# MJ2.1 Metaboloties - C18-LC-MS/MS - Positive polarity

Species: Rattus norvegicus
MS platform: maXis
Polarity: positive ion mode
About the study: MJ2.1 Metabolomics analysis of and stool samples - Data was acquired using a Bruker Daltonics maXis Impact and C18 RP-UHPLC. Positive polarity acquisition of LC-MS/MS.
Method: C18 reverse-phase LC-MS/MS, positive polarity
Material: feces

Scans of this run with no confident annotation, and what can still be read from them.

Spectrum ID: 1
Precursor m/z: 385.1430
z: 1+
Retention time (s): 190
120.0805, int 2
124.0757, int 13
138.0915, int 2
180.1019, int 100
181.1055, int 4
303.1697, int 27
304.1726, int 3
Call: Fragments with one fitting formula: 124.0757 C7H10NO+. Candidate ion formulas, none certain: C17H25N2O6S+, score 0.29. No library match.

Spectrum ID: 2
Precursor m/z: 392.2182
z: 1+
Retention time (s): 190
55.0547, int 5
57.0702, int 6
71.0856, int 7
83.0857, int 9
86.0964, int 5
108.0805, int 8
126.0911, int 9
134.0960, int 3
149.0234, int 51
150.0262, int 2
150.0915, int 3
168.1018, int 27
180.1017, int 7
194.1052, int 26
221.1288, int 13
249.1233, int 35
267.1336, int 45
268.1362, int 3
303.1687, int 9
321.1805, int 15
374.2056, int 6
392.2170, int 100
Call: Best ion formula, uncertain: C20H30N3O5+.
Peaks:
392.2170: precursor
321.1805: C17H25N2O4+
267.1336: C13H19N2O4+
249.1233: C13H17N2O3+
221.1288: C12H17N2O2+
194.1052: C10H14N2O2+•
180.1017: C10H14NO2+
168.1018: C9H14NO2+
150.0915: C9H12NO+
149.0234: C8H5O3+
134.0960: C9H12N+
126.0911: C7H12NO+
108.0805: C7H10N+
86.0964: C5H12N+
83.0857: C6H11+
71.0856: C5H11+
57.0702: C4H9+
55.0547: C4H7+

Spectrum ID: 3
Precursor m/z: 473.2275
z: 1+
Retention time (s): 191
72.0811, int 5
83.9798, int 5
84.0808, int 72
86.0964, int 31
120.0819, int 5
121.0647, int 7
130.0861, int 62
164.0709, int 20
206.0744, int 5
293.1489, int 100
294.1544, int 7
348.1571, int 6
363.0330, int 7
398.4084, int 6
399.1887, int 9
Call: Fragments with one fitting formula: 130.0861 C6H12NO2+, 121.0647 C8H9O+, 86.0964 C5H12N+, 84.0808 C5H10N+, 72.0811 C4H10N+. Commonly read as 86.0964 (leucine or isoleucine immonium), 84.0808 (lysine or pipecolate immonium), though other structures fit. No formula scored well. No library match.

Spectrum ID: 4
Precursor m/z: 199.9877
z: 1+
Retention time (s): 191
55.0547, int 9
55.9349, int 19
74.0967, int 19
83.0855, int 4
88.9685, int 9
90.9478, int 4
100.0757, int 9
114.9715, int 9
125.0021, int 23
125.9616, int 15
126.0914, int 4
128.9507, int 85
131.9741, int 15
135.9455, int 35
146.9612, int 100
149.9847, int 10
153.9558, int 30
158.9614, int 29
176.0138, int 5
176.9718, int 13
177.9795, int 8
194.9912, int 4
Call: Likely inorganic or metal-containing ion.

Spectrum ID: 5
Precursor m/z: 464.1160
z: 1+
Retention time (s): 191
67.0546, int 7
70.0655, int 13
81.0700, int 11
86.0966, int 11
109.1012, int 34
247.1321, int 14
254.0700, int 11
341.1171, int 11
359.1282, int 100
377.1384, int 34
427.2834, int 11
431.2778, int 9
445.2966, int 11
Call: Candidate ion formulas, none certain: C25H22NO6S+, score 0.63. If right, neutral C25H21NO6S, [M+H]+. Under C25H22NO6S+: peaks explained: 377.1384 C23H21O5+, 359.1282 C23H19O4+, 341.1171 C23H17O3+, 109.1012 C8H13+, 86.0966 C5H12N+, 81.0700 C6H9+, 70.0655 C4H8N+, 67.0546 C5H7+. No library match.

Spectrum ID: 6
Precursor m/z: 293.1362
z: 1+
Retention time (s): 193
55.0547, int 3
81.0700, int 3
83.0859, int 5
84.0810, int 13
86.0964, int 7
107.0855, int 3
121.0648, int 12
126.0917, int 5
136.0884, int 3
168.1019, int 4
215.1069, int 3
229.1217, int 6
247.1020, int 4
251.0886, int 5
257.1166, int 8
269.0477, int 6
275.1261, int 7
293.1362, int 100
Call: Losses from the precursor: H2O to 275.1261, C3H6 to 251.0886. Fragments with one fitting formula: 126.0917 C7H12NO+, 121.0648 C8H9O+, 107.0855 C8H11+, 86.0964 C5H12N+, 84.0810 C5H10N+, 83.0859 C6H11+, 81.0700 C6H9+, 55.0547 C4H7+. Commonly read as 86.0964 (leucine or isoleucine immonium), 84.0810 (lysine or pipecolate immonium), though other structures fit. No formula scored well. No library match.

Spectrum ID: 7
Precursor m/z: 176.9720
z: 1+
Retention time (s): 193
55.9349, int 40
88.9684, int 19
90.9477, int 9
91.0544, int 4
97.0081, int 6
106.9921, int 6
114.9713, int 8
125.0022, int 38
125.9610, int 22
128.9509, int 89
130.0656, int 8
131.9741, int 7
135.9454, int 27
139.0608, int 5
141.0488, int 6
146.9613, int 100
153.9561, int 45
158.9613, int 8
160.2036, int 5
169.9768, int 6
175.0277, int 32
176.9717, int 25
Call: Likely inorganic or metal-containing ion.

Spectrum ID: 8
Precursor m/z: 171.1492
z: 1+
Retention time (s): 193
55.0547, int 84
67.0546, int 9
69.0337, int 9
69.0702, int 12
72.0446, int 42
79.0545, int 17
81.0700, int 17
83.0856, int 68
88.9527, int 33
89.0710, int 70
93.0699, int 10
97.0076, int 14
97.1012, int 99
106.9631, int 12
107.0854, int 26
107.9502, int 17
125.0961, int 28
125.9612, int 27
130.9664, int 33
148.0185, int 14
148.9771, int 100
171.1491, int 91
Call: Likely formula C9H18N2O ([M+H]+, ion C9H19N2O+).
Peaks:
171.1491: precursor
125.0961: C8H13O+
107.0854: C8H11+
97.1012: C7H13+
93.0699: C7H9+
89.0710: C3H9N2O+
83.0856: C6H11+
81.0700: C6H9+
79.0545: C6H7+
72.0446: C3H6NO+
69.0702: C5H9+
69.0337: C4H5O+
67.0546: C5H7+
55.0547: C4H7+
Structure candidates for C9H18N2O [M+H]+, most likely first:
3-Cyclohexyl-1,1-dimethylurea, CN(C)C(=O)NC1CCCCC1: 0.21
something else: 0.79

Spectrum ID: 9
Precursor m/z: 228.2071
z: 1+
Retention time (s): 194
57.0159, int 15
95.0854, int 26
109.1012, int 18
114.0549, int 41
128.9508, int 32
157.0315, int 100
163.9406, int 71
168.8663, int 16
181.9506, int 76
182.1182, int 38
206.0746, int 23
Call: Fragments with one fitting formula: 109.1012 C8H13+, 95.0854 C7H11+. No formula scored well. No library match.

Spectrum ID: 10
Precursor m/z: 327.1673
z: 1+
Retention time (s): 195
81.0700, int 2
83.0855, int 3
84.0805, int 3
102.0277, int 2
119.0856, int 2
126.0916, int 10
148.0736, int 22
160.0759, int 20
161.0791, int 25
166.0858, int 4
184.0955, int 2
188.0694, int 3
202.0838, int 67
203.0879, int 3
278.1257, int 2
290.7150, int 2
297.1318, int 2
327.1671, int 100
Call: Likely formula C17H24N2O3 ([M+Na]+, ion C17H24N2NaO3+). This scan alone may not settle the call.
Peaks:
327.1671: precursor
202.0838: C10H13NNaO2+
166.0858: C9H12NO2+
160.0759: C10H10NO+
148.0736: C7H11NNaO+
126.0916: C7H12NO+
84.0805: C5H10N+
83.0855: C6H11+

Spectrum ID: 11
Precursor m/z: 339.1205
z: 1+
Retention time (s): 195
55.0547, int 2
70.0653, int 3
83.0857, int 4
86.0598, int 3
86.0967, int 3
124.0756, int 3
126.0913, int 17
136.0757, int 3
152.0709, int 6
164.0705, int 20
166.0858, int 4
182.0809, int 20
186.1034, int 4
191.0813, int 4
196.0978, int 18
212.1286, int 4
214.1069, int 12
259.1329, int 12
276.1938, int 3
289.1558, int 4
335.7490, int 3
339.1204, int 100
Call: Fragments with one fitting formula: 152.0709 C8H10NO2+, 136.0757 C8H10NO+, 126.0913 C7H12NO+, 124.0756 C7H10NO+, 86.0967 C5H12N+, 86.0598 C4H8NO+, 83.0857 C6H11+, 70.0653 C4H8N+, 55.0547 C4H7+. Commonly read as 70.0653 (proline immonium), though other structures fit. No formula scored well. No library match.

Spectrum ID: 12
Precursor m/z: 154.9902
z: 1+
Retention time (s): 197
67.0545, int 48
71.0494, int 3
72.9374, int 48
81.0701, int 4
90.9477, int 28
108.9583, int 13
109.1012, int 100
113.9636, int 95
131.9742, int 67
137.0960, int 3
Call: Probably not a sample metabolite as such: iron adduct ion, FeC4H7N2O+.

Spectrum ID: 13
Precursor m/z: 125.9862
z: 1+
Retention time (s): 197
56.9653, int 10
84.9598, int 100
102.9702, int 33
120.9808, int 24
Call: Probably not a sample metabolite as such: calcium adduct ion, CaC3H4NO2+.

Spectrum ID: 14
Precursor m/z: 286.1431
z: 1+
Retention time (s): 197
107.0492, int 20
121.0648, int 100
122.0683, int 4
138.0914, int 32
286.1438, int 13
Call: Likely 3-(4-hydroxyphenyl)-N-[2-(4-hydroxyphenyl)ethyl]propanamide, O=C(CCc1ccc(O)cc1)NCCc1ccc(O)cc1 (C17H19NO3, [M+H]+). Likely class: Phenols.
Peaks:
286.1438: precursor
138.0914: C8H12NO+ from *NCCc1ccc(O)cc1
121.0648: C8H9O+ from *CCc1ccc(O)cc1
107.0492: C7H7O+ hydroxybenzyl
Structure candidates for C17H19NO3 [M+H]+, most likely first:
3-(4-hydroxyphenyl)-N-[2-(4-hydroxyphenyl)ethyl]propanamide, O=C(CCc1ccc(O)cc1)NCCc1ccc(O)cc1: 0.72
something else: 0.28

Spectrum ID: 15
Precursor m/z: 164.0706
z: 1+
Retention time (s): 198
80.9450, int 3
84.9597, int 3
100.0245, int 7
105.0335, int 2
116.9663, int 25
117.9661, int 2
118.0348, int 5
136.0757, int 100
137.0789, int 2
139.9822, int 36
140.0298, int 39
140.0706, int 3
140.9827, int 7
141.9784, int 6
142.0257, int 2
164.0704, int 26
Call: Composition C9H10NO2+; not identified further. Another ion of the same compound would help confirm this.
